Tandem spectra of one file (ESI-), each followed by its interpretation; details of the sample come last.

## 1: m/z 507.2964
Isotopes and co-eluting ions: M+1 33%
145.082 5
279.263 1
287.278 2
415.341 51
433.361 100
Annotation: Tentative composition C28H43O8-. This scan alone may not settle the call. Some main peaks are unassigned, so the spectrum may be mixed. Observed at 4397 s. Collision energy 35.

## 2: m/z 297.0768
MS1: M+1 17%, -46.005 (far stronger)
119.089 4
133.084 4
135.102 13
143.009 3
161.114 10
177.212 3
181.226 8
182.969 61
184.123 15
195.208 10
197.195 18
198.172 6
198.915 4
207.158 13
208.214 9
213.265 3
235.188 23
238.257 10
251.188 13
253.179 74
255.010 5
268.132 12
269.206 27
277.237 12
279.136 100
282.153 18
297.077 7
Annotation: Tentative composition C17H13O5-. Some main peaks are unassigned, so the spectrum may be mixed. Observed at 4413 s. Collision energy 35.

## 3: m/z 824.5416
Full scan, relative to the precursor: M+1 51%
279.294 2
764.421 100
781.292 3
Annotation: Tentative composition C45H79NO10P-. This scan alone may not settle the call. Some main peaks are unassigned, so the spectrum may be mixed. Observed at 4419 s. Collision energy 35.

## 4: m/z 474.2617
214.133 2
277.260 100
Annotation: Tentative composition C23H41NO7P-. This scan alone may not settle the call. Observed at 4421 s. Collision energy 35.

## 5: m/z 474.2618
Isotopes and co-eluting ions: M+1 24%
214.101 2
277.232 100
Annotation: Tentative composition C23H41NO7P-. This scan alone may not settle the call. Observed at 4423 s. Collision energy 35.

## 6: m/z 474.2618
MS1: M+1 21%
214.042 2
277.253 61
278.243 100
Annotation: Tentative composition C23H41NO7P-. This scan alone may not settle the call. Some main peaks are unassigned, so the spectrum may be mixed. Observed at 4429 s. Collision energy 35.

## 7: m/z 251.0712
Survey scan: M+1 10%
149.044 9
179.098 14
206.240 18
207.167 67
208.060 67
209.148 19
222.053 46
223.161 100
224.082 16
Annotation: Tentative composition C16H11O3-. This scan alone may not settle the call. Observed at 4433 s. Collision energy 35.

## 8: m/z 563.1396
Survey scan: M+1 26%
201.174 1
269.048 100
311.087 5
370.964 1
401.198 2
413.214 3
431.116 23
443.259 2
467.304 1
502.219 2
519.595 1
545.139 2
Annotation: Tentative composition C26H27O14-. This scan alone may not settle the call. Observed at 4434 s. Collision energy 35.

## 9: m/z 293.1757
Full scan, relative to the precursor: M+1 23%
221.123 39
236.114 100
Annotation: Tentative composition C17H25O4-. Some main peaks are unassigned, so the spectrum may be mixed. Observed at 4435 s. Collision energy 35.

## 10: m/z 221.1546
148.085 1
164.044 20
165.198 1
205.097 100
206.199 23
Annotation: Tentative composition C14H21O2-. This scan alone may not settle the call. Some main peaks are unassigned, so the spectrum may be mixed. The spectrum may be mixed. Observed at 4441 s. Collision energy 35.

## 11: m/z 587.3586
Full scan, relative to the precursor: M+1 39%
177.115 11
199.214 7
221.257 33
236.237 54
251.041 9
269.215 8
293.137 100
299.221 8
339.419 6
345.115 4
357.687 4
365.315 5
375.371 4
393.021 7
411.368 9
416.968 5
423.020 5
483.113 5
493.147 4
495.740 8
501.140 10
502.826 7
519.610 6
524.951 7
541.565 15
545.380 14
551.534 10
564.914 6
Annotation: Tentative composition C34H51O8-. Some main peaks are unassigned, so the spectrum may be mixed. Observed at 4445 s. Collision energy 35.

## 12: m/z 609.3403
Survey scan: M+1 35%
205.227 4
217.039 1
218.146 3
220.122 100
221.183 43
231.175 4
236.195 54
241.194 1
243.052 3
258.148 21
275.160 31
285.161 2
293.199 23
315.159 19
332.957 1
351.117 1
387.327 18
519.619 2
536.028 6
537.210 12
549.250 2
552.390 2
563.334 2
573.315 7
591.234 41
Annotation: Tentative composition C34H50NaO8-. Another ion of the same compound would help confirm this. Observed at 4452 s. Collision energy 35.

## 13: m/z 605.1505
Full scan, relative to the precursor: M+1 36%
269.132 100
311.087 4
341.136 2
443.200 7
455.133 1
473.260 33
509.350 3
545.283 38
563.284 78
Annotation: Tentative composition C28H29O15-. This scan alone may not settle the call. Some main peaks are unassigned, so the spectrum may be mixed. Observed at 4459 s. Collision energy 35.

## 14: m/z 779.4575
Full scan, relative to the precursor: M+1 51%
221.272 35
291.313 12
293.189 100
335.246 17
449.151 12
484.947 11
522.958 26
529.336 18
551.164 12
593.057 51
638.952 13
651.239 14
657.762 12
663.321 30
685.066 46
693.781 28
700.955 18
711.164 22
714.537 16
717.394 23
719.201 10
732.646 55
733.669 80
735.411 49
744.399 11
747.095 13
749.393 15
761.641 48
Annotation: Tentative composition C42H67O13-. Some main peaks are unassigned, so the spectrum may be mixed. Observed at 4462 s. Collision energy 35.

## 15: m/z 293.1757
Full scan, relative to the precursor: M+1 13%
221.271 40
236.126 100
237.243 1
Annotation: Tentative composition C17H25O4-. Some main peaks are unassigned, so the spectrum may be mixed. Observed at 4466 s. Collision energy 35.

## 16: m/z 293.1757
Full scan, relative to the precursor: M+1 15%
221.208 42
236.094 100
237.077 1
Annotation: Tentative composition C17H25O4-. Some main peaks are unassigned, so the spectrum may be mixed. Observed at 4469 s. Collision energy 35.

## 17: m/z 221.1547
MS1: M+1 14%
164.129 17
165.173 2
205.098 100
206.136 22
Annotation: Tentative composition C14H21O2-. This scan alone may not settle the call. Some main peaks are unassigned, so the spectrum may be mixed. Observed at 4472 s. Collision energy 35.

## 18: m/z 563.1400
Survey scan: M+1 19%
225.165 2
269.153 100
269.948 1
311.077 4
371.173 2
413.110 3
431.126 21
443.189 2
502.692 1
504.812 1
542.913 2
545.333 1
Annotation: Tentative composition C26H27O14-. This scan alone may not settle the call. Observed at 4478 s. Collision energy 35.

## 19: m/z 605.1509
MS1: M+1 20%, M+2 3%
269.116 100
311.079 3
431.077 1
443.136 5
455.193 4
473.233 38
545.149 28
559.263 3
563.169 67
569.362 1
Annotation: Ion formula C28H29O15-; adduct and structure open. This scan alone may not settle the call. Some main peaks are unassigned, so the spectrum may be mixed. Observed at 4490 s. Collision energy 35.

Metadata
Listed for the study as a whole: Petroselinum crispum, blank sample
MS platform: LTQ-FT (Thermo Fisher Scientific)
Sample metadata: tissue: shoot; treatment: greenhouse grown, 34S labeled; cultivar: Paramount
Data set: LC-MS analysis of parsley
